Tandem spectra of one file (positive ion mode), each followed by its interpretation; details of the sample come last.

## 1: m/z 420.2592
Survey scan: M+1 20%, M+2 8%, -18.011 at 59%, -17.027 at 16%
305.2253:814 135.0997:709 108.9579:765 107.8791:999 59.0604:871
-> Best ion formula, uncertain: C20H38NO8+. A better scan would help confirm this. Much of the strong signal is not assigned to this ion. Retention 16.0 min. Collision energy 30.

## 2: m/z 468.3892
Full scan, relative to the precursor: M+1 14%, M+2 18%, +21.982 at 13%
283.1756:769[C12H27O7+] 255.8369:405 133.0859:893 89.0597:999
-> C24H54NO7+; most likely C24H50O7 as [M+NH4]+. No structure assigned. Likely class: Organooxygen compounds. Retention 16.0 min. Collision energy 30.
Chance of each structure for C24H50O7 [M+NH4]+: Hexaethylene glycol monododecyl ether, CCCCCCCCCCCCOCCOCCOCCOCCOCCOCCO: 26% | something else: 74%

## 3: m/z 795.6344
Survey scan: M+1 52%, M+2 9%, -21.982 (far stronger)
795.6357:185[precursor] 737.5645:61 736.5613:701[C41H80NNaO6P+ (C3H9N lost)] 655.5657:47 613.5723:91 612.5687:999 572.5770:32 369.3358:28 146.9817:175[C2H5NaO4P+] 86.0963:145[C5H12N+]
-> C44H89N2NaO6P+; most likely C44H89N2O6P as [M+Na]+. No structure assigned. Retention 16.0 min. Collision energy 30.

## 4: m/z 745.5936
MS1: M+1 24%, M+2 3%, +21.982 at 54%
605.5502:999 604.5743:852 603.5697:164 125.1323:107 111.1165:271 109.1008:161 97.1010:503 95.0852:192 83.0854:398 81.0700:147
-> Composition C42H83NO7P+; not identified further. The selected precursor is its M+1 isotope peak. Retention 16.0 min. Collision energy 30.

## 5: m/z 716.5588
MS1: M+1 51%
578.5601:113 577.5541:999[C38H73O3+] 184.0717:40 109.1012:43[C8H13+] 99.1168:42[C7H15+] 97.1015:63[C7H13+] 85.1010:375[C6H13+] 83.0855:45[C6H11+] 81.0697:45[C6H9+]
-> Best ion formula, uncertain: C40H79NO7P+. Retention 16.0 min. Collision energy 30.

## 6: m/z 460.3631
383.3186:562 167.0728:401 159.0658:999[C7H11O4+] 119.0858:815[C9H11+] 106.8917:319 102.9602:276 88.1119:916 59.0604:686
-> Composition C25H50NO6+; not identified further. A better scan would help confirm this. The spectrum may be mixed. Retention 16.0 min. Collision energy 30.

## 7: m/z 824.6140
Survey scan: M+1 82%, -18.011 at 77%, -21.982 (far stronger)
824.6155:567[precursor] 766.5698:317[C42H82NNaO7P+ (C3H6O lost)] 765.5428:342 642.5682:346 641.5515:662 619.5666:335 184.0736:447 146.9815:999[C2H5NaO4P+]
-> Likely the lipid PC 37:1 (C45H88NO8P, [M+Na]+). Retention 16.0 min. Collision energy 30.

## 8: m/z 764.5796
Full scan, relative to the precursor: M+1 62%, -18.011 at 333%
443.3170:164[C31H41NO+•] 203.1796:191[C15H23+] 201.1639:158[C15H21+] 159.1012:464[C8H15O3+] 133.1014:208[C10H13+] 131.0856:215[C10H11+] 119.0855:165[C9H11+] 107.0852:158[C8H11+] 102.1275:999 91.0541:175[C7H7+]
-> Best ion formula, uncertain: C48H78NO6+. A better scan would help confirm this. Retention 16.0 min. Collision energy 30.

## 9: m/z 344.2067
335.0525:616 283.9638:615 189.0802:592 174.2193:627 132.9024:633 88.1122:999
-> Best ion formula, uncertain: C17H30NO6+. This ion alone may not settle the call. Much of the strong signal is not assigned to this ion. The spectrum may be mixed. Retention 16.0 min. Collision energy 30.

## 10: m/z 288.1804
281.2068:113 227.2007:174 106.9530:90 106.0859:999[C4H12NO2+] 88.0755:414[C4H10NO+] 84.1089:102
-> Composition C14H26NO5+; not identified further. A better scan would help confirm this. The spectrum may be mixed. Retention 16.0 min. Collision energy 30.

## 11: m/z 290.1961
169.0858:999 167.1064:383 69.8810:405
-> Best ion formula, uncertain: C14H28NO5+. A better scan would help confirm this. Much of the strong signal is not assigned to this ion. The spectrum may be mixed. Retention 16.0 min. Collision energy 30.

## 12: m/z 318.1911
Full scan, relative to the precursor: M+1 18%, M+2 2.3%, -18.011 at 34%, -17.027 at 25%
118.1376:414 99.0439:992[C5H7O2+] 97.0646:999[C6H9O+] 87.0583:429
-> Best ion formula, uncertain: C15H28NO6+. Retention 16.0 min. Collision energy 30.

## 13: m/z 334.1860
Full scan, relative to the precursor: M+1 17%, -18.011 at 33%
166.1983:283 113.0599:536[C6H9O2+] 101.0592:349[C5H9O2+] 97.0649:999[C6H9O+]
-> Best ion formula, uncertain: C15H28NO7+. Retention 16.1 min. Collision energy 30.

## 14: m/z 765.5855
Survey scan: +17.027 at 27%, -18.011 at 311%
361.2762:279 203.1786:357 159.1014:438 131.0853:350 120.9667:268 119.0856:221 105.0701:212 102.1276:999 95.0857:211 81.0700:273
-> Best ion formula, uncertain: C48H78NO6+. The selected precursor is its M+1 isotope peak. Retention 16.1 min. Collision energy 30.

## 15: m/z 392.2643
204.8822:35 168.0376:63 167.0347:90 150.0264:363 149.0231:999[C8H5O3+] 99.0440:43[C5H7O2+] 97.0646:39 88.1117:57[C5H14N+] 71.0852:166[C5H11+] 57.0698:115[C4H9+]
-> Best ion formula, uncertain: C19H38NO7+. This ion alone may not settle the call. The spectrum may be mixed. Retention 16.1 min. Collision energy 30.

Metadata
Source: Caenorhabditis elegans
Instrument: Thermo Orbitrap ID-X Tribrid
Study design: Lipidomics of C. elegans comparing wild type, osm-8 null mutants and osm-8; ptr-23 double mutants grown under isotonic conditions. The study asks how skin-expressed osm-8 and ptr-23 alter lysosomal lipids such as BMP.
Method: positive mode lipidomics, C18
Material: whole worms (day 1 adults)
Medium: NGM plates with OP50, 51 mM NaCl
Time: day 1 adult
Genotype: wild type
Data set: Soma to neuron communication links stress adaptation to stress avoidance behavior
